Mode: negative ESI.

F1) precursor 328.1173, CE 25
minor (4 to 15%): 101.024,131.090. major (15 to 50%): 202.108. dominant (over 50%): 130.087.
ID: Ion formula probably C12H23ClNO7-. Confidence 0.52.
Assigned peaks: 202.108 C9H16NO4- | 130.087 C6H12NO2- | 101.024 C4H5O3-

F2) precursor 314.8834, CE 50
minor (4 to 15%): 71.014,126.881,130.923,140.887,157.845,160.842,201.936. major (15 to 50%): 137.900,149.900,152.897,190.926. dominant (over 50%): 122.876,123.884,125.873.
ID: Reads as inorganic or metal-containing ion. Confidence 0.65.

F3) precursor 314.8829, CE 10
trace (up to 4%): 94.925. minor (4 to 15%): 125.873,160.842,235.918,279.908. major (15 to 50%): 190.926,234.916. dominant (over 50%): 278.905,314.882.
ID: Ion formula probably C8H6BrCl2O4-. Confidence 0.56.
Assigned peaks: 314.882 C8H6BrCl2O4- precursor | 278.905 C8H5BrClO4- | 234.916 C7H5BrClO2- | 190.926 C6H5BrCl-

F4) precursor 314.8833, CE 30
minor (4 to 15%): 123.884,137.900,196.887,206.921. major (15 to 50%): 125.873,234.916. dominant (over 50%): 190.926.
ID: Reads as inorganic or metal-containing ion. Confidence 0.80.

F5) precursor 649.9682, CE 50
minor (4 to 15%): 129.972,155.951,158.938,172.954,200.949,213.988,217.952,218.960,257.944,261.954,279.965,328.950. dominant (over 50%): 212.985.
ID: Reads as inorganic or metal-containing ion. Confidence 0.65.

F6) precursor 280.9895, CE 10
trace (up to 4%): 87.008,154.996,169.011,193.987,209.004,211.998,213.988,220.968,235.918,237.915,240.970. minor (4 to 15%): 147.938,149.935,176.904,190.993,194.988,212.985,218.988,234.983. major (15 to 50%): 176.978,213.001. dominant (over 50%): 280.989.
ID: Neutral losses: CH2O2 to 234.983, C2H4O2 to 220.968, C3H2O3 to 194.988. Fragments with one fitting formula: 87.008 C3H3O3-. Formula: undetermined. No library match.

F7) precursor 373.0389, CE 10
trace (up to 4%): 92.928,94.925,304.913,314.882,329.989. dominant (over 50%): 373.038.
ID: Reads as inorganic or metal-containing ion. Confidence 0.65.

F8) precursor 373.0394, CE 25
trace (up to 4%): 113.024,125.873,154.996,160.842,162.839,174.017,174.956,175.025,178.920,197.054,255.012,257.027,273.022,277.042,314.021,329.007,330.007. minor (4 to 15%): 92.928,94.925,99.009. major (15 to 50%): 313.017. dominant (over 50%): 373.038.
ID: Neutral losses: C2H4O2 to 313.017. Fragments with one fitting formula: 113.024 C5H5O3-, 99.009 C4H3O3-. Formula: undetermined. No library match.

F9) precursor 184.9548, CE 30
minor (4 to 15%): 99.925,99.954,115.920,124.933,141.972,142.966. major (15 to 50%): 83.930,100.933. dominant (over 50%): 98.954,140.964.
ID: Reads as inorganic or metal-containing ion. Confidence 0.80.

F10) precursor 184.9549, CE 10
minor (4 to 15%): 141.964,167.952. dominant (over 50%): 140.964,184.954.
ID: Reads as inorganic or metal-containing ion. Confidence 0.80.

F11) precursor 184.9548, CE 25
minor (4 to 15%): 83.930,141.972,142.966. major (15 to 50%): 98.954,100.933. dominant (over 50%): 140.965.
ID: Reads as inorganic or metal-containing ion. Confidence 0.80.

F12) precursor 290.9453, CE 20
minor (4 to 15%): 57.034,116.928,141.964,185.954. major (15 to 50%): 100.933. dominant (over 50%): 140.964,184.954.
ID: Reads as inorganic or metal-containing ion. Confidence 0.80.

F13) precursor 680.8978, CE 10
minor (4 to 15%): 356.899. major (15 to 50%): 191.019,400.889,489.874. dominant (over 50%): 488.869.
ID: Reads as inorganic or metal-containing ion. Confidence 0.80.

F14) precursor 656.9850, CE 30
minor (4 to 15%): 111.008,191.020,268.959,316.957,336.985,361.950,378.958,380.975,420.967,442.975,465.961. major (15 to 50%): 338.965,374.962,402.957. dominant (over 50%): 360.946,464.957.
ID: Reads as inorganic or metal-containing ion. Confidence 0.65.

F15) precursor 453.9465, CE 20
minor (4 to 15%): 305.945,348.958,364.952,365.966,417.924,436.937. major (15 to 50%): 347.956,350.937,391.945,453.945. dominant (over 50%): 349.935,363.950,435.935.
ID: Reads as inorganic or metal-containing ion. Confidence 0.80.

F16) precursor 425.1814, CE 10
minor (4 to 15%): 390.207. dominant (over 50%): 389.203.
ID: Ion C16H30ClN4O7-, likely [M+Cl]- of C16H30N4O7; structure open. Another ion of the same compound would help confirm this. Confidence 0.85.
Assigned peaks: 389.203 C16H29N4O7-

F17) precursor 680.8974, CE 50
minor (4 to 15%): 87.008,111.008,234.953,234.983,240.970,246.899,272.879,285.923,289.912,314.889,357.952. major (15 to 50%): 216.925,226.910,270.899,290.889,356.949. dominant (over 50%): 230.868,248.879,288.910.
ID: Reads as inorganic or metal-containing ion. Confidence 0.65.

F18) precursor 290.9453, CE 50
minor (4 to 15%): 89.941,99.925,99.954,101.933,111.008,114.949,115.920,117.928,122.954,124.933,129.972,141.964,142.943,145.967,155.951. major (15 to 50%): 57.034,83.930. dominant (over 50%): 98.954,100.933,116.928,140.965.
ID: Reads as inorganic or metal-containing ion. Confidence 0.65.

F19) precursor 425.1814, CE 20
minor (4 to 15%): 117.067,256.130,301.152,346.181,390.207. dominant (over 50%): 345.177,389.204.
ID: Ion formula probably C16H30ClN4O7-. Confidence 0.69.
Assigned peaks: 389.204 C16H29N4O7- | 345.177 C14H25N4O6- | 256.130 C11H18N3O4- | 117.067 C4H9N2O2-

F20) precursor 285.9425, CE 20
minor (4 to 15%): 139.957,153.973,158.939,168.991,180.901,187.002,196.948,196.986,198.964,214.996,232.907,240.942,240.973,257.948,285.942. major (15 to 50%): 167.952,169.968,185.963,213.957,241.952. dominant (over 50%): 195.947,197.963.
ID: Reads as inorganic or metal-containing ion. Confidence 0.80.

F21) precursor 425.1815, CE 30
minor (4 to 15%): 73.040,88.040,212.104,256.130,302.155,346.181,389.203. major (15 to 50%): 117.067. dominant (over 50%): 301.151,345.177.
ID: Ion formula probably C16H30ClN4O7-. Confidence 0.69.
Assigned peaks: 389.203 C16H29N4O7- | 345.177 C14H25N4O6- | 301.151 C12H21N4O5- | 256.130 C11H18N3O4- | 212.104 C9H14N3O3- | 117.067 C4H9N2O2- | 88.040 C3H6NO2- | 73.040 C2H5N2O-

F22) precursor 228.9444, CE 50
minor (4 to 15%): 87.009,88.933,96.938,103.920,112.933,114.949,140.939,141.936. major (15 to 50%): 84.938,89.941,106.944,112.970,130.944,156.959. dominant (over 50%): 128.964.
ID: Reads as inorganic or metal-containing ion. Confidence 0.65.

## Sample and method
Species named by the depositors: Homo sapiens
Dataset: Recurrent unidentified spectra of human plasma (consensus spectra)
